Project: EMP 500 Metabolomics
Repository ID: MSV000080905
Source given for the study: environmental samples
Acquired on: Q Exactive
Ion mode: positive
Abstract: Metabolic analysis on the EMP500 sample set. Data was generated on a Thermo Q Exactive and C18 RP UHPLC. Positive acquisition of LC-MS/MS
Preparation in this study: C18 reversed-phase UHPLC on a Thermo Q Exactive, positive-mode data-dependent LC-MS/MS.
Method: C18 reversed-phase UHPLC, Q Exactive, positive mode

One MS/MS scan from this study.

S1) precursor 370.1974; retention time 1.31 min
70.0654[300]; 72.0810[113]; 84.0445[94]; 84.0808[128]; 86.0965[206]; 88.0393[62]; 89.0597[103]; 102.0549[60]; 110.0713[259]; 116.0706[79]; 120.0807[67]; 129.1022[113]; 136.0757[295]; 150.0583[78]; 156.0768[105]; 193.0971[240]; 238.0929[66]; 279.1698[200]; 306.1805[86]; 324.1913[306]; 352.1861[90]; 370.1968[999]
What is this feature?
Ion formula probably C17H28N3O6+. Confidence 0.55.
Annotated peaks: 70.0654 C4H8N+ | 72.0810 C4H10N+ | 84.0445 C4H6NO+ | 84.0808 C5H10N+ | 86.0965 C5H12N+ | 88.0393 C3H6NO2+ | 89.0597 C4H9O2+ | 102.0549 C4H8NO2+ | 110.0713 C5H8N3+ | 116.0706 C5H10NO2+ | 120.0807 C8H10N+ | 129.1022 C6H13N2O+ | 136.0757 C8H10NO+ | 156.0768 C6H10N3O2+ | 193.0971 C10H13N2O2+ (C7H15NO4 lost) | 279.1698 C15H23N2O3+ (C2H5NO3 lost) | 306.1805 C16H24N3O3+ (CH2O2 + H2O lost) | 324.1913 C16H26N3O4+ (CH2O2 lost) | 352.1861 C17H26N3O5+ (H2O lost) | 370.1968 C17H28N3O6+ precursor
